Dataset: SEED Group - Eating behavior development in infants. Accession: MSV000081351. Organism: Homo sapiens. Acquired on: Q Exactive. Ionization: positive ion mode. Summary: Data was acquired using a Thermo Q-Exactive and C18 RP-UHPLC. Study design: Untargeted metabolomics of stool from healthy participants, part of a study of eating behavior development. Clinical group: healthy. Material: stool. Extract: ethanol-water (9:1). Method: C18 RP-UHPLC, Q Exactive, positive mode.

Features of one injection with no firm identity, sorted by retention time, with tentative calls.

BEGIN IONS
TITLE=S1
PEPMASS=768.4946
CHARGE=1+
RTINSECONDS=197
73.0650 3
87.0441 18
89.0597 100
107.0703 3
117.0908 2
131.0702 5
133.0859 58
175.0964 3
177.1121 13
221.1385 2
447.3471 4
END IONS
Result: Peaks explained: 177.1121 C8H17O4+, 131.0702 C6H11O3+, 89.0597 C4H9O2+, 87.0441 C4H7O2+. C34H74NO17+; most likely C34H70O17 as [M+NH4]+. No structure assigned. Class: Organooxygen compounds. Estimated probability 0.83.
Chance of each structure for C34H70O17 [M+NH4]+: 0.14 CCOCCOCCOCCOCCOCCOCCOCCOCCOCCOCCOCCOCCOCCOCCOCCOCCO (in silico) | 0.86 none of these

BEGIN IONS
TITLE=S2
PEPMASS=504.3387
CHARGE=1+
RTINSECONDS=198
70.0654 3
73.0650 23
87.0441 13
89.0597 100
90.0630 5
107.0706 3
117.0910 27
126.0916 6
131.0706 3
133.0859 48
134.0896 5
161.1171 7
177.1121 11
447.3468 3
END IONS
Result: Peaks explained: 117.0910 C6H13O2+, 89.0597 C4H9O2+, 87.0441 C4H7O2+, 73.0650 C4H9O+. [M+NH4]+ of C22H46O11; best candidate, uncertain: CCOCCOCCOCCOCCOCCOCCOCCOCCOCCOCCO. Class: Organooxygen compounds. Estimated probability 0.60.
Chance of each structure for C22H46O11 [M+NH4]+: 0.60 CCOCCOCCOCCOCCOCCOCCOCCOCCOCCOCCO | 0.40 none of these

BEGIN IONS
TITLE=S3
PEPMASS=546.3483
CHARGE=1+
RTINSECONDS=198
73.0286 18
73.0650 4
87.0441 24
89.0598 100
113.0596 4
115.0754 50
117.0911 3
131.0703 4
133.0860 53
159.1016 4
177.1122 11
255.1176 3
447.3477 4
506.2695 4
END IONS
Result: Assigned ions: 115.0754 C6H11O2+, 89.0598 C4H9O2+, 87.0441 C4H7O2+. [M+NH4]+ of C24H48O12; best candidate, uncertain: C=COCCOCCOCCOCCOCCOCCOCCOCCOCCOCCOCCO. Estimated probability 0.53.
Chance of each structure for C24H48O12 [M+NH4]+: 0.53 C=COCCOCCOCCOCCOCCOCCOCCOCCOCCOCCOCCO | 0.47 none of these

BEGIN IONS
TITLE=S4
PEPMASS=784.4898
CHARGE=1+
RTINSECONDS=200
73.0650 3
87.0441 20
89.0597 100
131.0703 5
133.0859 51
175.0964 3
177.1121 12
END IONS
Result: Peaks explained: 177.1121 C8H17O4+, 89.0597 C4H9O2+, 87.0441 C4H7O2+. Likely HO-PEG17-OH, OCCOCCOCCOCCOCCOCCOCCOCCOCCOCCOCCOCCOCCOCCOCCOCCOCCO (C34H70O18, [M+NH4]+). Class: Organooxygen compounds. Estimated probability 0.87.
Chance of each structure for C34H70O18 [M+NH4]+: 0.87 HO-PEG17-OH, OCCOCCOCCOCCOCCOCCOCCOCCOCCOCCOCCOCCOCCOCCOCCOCCOCCO | 0.13 none of these

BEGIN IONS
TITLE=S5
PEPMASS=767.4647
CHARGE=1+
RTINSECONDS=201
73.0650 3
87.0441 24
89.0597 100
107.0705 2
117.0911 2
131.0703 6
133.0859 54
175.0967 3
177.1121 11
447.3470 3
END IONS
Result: Fragments: 177.1121 C8H17O4+, 131.0703 C6H11O3+, 89.0597 C4H9O2+, 87.0441 C4H7O2+. Likely HO-PEG17-OH, OCCOCCOCCOCCOCCOCCOCCOCCOCCOCCOCCOCCOCCOCCOCCOCCOCCO (C34H70O18, [M+H]+). Class: Organooxygen compounds. Estimated probability 0.80.
Chance of each structure for C34H70O18 [M+H]+: 0.80 HO-PEG17-OH, OCCOCCOCCOCCOCCOCCOCCOCCOCCOCCOCCOCCOCCOCCOCCOCCOCCO | 0.20 none of these

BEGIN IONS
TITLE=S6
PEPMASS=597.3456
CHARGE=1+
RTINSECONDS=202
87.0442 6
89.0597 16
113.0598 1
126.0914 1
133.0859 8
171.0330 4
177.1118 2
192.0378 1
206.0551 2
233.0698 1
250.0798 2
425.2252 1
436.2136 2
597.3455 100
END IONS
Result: By mass alone: 126.0914 C7H12NO+, 113.0598 C6H9O2+, 89.0597 C4H9O2+, 87.0442 C4H7O2+.

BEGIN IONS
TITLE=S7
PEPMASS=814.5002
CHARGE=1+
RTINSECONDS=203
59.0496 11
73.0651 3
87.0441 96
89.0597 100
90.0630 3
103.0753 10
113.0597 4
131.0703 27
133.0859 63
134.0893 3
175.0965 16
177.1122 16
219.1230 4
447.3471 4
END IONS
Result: C35H76NO19+; most likely C35H72O19 as [M+NH4]+. No structure assigned. A better scan would help confirm this. Estimated probability 0.83.
Chance of each structure for C35H72O19 [M+NH4]+: 0.06 OCCOCCOCCOCCOCCOCCOCCOCCOCCOCCOCCOCCOCCOCCOCCOCCOCC(O)CO (in silico) | 0.04 OCCOCCOCCOCCOCC(COCCOCCOCCO)(COCCOCCOCCOCCO)COCCOCCOCCOCCO | 0.90 none of these

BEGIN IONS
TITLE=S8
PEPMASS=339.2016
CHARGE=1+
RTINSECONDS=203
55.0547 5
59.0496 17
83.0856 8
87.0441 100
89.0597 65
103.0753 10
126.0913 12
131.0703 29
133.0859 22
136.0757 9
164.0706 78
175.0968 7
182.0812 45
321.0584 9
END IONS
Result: C15H31O8+; most likely C15H30O8 as [M+H]+. No structure assigned. A better scan would help confirm this. Estimated probability 0.83.
Chance of each structure for C15H30O8 [M+H]+: 0.26 COCCOCCOCCOCCOCCOCCC(=O)OC | 0.74 none of these

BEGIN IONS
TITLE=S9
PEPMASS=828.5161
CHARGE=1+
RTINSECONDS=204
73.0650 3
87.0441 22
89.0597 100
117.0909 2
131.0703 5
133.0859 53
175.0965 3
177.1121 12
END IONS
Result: Peaks explained: 89.0597 C4H9O2+, 87.0441 C4H7O2+. Likely OCCOCCOCCOCCOCCOCCOCCOCCOCCOCCOCCOCCOCCOCCOCCOCCOCCOCCO (C36H74O19, [M+NH4]+). Class: Organooxygen compounds. Estimated probability 0.70.
Chance of each structure for C36H74O19 [M+NH4]+: 0.70 OCCOCCOCCOCCOCCOCCOCCOCCOCCOCCOCCOCCOCCOCCOCCOCCOCCOCCO | 0.30 none of these

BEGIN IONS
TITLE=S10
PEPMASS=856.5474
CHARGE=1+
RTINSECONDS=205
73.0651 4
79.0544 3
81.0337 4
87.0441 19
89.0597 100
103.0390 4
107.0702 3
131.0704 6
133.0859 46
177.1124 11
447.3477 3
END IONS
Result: By mass alone: 131.0704 C6H11O3+, 89.0597 C4H9O2+, 87.0441 C4H7O2+.

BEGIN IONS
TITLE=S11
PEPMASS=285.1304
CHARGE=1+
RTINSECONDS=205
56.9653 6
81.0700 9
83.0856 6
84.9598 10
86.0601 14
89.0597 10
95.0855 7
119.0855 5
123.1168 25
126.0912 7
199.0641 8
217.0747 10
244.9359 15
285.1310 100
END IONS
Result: By mass alone: 123.1168 C9H15+, 95.0855 C7H11+, 89.0597 C4H9O2+, 86.0601 C4H8NO+, 81.0700 C6H9+.

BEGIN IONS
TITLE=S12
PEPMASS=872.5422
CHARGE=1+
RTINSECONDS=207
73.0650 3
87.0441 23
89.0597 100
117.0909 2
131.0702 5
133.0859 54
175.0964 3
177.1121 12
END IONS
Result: Main product ions: 177.1121 C8H17O4+, 89.0597 C4H9O2+, 87.0441 C4H7O2+. Likely OCCOCCOCCOCCOCCOCCOCCOCCOCCOCCOCCOCCOCCOCCOCCOCCOCCOCCOCCO (C38H78O20, [M+NH4]+). Class: Organooxygen compounds. Estimated probability 0.73.
Chance of each structure for C38H78O20 [M+NH4]+: 0.73 OCCOCCOCCOCCOCCOCCOCCOCCOCCOCCOCCOCCOCCOCCOCCOCCOCCOCCOCCO | 0.27 none of these

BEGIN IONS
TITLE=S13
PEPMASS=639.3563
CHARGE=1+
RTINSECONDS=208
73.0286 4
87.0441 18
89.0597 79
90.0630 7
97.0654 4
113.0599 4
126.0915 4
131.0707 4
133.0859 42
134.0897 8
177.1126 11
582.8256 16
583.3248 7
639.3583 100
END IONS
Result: C28H56NaO14+; most likely C28H56O14 as [M+Na]+. No structure assigned. Another ion of the same compound would help confirm this. Estimated probability 0.88.

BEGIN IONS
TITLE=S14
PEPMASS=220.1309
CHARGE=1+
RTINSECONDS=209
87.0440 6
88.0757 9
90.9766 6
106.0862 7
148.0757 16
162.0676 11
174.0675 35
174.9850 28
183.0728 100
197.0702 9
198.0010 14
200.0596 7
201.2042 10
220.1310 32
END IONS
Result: Best ion formula, uncertain: C11H19NNaO2+. Another ion of the same compound would help confirm this.

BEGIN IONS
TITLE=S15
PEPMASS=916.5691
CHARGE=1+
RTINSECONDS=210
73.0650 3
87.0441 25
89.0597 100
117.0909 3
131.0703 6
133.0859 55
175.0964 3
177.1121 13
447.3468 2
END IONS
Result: Fragments: 177.1121 C8H17O4+, 131.0703 C6H11O3+, 89.0597 C4H9O2+, 87.0441 C4H7O2+. Likely OCCOCCOCCOCCOCCOCCOCCOCCOCCOCCOCCOCCOCCOCCOCCOCCOCCOCCOCCOCCO (C40H82O21, [M+NH4]+). Class: Organooxygen compounds. Estimated probability 0.77.
Chance of each structure for C40H82O21 [M+NH4]+: 0.77 OCCOCCOCCOCCOCCOCCOCCOCCOCCOCCOCCOCCOCCOCCOCCOCCOCCOCCOCCOCCO | 0.23 none of these

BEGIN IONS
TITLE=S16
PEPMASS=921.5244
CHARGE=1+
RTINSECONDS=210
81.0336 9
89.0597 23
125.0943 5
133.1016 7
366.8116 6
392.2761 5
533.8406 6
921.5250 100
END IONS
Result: [M+Na]+ of C40H82O21; best candidate, uncertain: OCCOCCOCCOCCOCCOCCOCCOCCOCCOCCOCCOCCOCCOCCOCCOCCOCCOCCOCCOCCO. A better scan would help confirm this. Estimated probability 0.60.
Chance of each structure for C40H82O21 [M+Na]+: 0.60 OCCOCCOCCOCCOCCOCCOCCOCCOCCOCCOCCOCCOCCOCCOCCOCCOCCOCCOCCOCCO | 0.40 none of these

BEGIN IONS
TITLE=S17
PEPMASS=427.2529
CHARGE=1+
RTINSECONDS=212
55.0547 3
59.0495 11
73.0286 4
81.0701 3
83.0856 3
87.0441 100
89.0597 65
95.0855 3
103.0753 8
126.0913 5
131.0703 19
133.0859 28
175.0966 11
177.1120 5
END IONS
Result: Assigned ions: 131.0703 C6H11O3+, 89.0597 C4H9O2+, 87.0441 C4H7O2+, 59.0495 C3H7O+. C19H39O10+; most likely C19H38O10 as [M+H]+. No structure assigned. Estimated probability 0.85.
Chance of each structure for C19H38O10 [M+H]+: 0.30 COCCOCCOCCOCCOCCOCCOCCOCCC(=O)OC | 0.03 CCOC(=O)CCOCCOCCOCCOCCOCCOCCOCCO | 0.67 none of these

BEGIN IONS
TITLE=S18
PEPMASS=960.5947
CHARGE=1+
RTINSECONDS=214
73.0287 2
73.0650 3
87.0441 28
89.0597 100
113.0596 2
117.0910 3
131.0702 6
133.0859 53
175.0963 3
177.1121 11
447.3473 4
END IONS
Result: Main product ions: 177.1121 C8H17O4+, 131.0702 C6H11O3+, 89.0597 C4H9O2+, 87.0441 C4H7O2+. Likely OCCOCCOCCOCCOCCOCCOCCOCCOCCOCCOCCOCCOCCOCCOCCOCCOCCOCCOCCOCCOCCO (C42H86O22, [M+NH4]+). Class: Organooxygen compounds. Estimated probability 0.77.
Chance of each structure for C42H86O22 [M+NH4]+: 0.77 OCCOCCOCCOCCOCCOCCOCCOCCOCCOCCOCCOCCOCCOCCOCCOCCOCCOCCOCCOCCOCCO | 0.23 none of these

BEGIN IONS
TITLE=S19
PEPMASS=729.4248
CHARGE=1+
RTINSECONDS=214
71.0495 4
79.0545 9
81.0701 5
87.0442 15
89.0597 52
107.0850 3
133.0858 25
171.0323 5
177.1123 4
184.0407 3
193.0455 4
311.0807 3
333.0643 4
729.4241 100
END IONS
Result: By mass alone: 89.0597 C4H9O2+, 87.0442 C4H7O2+, 81.0701 C6H9+, 79.0545 C6H7+, 71.0495 C4H7O+.

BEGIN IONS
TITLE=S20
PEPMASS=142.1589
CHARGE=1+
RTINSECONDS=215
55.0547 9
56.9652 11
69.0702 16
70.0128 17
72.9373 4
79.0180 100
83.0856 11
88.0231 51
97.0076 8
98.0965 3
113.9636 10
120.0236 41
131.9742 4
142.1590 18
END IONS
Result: Neutral losses: C3H9N to 83.0856. Main product ions: 83.0856 C6H11+, 69.0702 C5H9+, 55.0547 C4H7+. The ion is C9H20N+. Much of the strong signal is not assigned to this ion.

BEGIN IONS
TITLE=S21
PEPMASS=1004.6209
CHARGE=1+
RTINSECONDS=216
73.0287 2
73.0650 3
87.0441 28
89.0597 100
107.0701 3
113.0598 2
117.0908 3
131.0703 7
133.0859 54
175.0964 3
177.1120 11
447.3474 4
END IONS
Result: Assigned ions: 177.1120 C8H17O4+, 131.0703 C6H11O3+, 89.0597 C4H9O2+, 87.0441 C4H7O2+. Likely OCCOCCOCCOCCOCCOCCOCCOCCOCCOCCOCCOCCOCCOCCOCCOCCOCCOCCOCCOCCOCCOCCO (C44H90O23, [M+NH4]+). Class: Organooxygen compounds. Estimated probability 0.75.
Chance of each structure for C44H90O23 [M+NH4]+: 0.75 OCCOCCOCCOCCOCCOCCOCCOCCOCCOCCOCCOCCOCCOCCOCCOCCOCCOCCOCCOCCOCCOCCO | 0.25 none of these

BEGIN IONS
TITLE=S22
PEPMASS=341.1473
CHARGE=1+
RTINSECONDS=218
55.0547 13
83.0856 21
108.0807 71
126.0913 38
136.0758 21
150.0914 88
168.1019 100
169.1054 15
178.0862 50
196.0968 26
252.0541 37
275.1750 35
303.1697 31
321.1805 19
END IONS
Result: Best ion formula, uncertain: C17H22N2NaO4+. A better scan would help confirm this. Estimated probability 0.80.

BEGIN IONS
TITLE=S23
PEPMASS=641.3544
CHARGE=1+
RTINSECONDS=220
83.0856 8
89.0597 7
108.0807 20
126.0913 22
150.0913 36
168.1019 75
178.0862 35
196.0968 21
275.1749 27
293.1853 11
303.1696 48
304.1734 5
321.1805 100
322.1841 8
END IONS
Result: Best ion formula, uncertain: C34H49N4O8+. Another ion of the same compound would help confirm this. Estimated probability 0.89.

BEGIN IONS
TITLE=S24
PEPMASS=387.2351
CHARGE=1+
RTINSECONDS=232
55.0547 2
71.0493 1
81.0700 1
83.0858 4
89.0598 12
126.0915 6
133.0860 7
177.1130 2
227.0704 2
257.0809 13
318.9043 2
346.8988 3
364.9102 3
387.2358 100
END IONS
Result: The ion is C18H36NaO7+. Another ion of the same compound would help confirm this.

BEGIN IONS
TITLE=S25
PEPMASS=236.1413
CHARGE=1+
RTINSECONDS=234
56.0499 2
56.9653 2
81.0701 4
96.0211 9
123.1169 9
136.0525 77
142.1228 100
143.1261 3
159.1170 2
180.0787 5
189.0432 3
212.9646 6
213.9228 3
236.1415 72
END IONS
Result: Best ion formula, uncertain: C11H23ClNO2+. A better scan would help confirm this. Estimated probability 0.71.
Chance of each structure for C11H22ClNO2 [M+H]+: 0.12 CC1(C)CC(O)CC(C)(C)N1OCCCl (in silico) | 0.88 none of these

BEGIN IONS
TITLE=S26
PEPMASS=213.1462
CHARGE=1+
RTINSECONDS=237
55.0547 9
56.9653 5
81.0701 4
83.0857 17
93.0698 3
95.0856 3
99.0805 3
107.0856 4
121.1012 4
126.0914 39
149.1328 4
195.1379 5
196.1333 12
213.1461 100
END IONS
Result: No annotation.

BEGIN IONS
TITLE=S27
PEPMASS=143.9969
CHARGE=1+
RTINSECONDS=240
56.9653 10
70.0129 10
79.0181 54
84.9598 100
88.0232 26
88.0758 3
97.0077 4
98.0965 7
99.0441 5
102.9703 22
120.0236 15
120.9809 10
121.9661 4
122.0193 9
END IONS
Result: Reads as inorganic or metal-containing ion. A better scan would help confirm this. Estimated probability 0.78.

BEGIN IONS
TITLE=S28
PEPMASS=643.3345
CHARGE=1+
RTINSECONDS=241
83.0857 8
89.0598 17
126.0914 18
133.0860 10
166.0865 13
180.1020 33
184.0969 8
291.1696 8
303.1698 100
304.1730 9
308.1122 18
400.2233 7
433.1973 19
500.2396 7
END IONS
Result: Fragment formulas: 433.1973 C22H29N2O7+, 303.1698 C17H23N2O3+, 180.1020 C10H14NO2+, 126.0914 C7H12NO+. C33H47N4O9+; most likely C33H46N4O9 as [M+H]+. No structure assigned. Estimated probability 0.79.

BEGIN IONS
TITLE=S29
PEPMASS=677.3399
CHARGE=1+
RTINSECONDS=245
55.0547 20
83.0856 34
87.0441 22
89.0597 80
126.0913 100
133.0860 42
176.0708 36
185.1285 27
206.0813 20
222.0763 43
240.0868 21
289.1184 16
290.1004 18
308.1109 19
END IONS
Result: By mass alone: 126.0913 C7H12NO+, 89.0597 C4H9O2+, 87.0441 C4H7O2+, 83.0856 C6H11+, 55.0547 C4H7+.
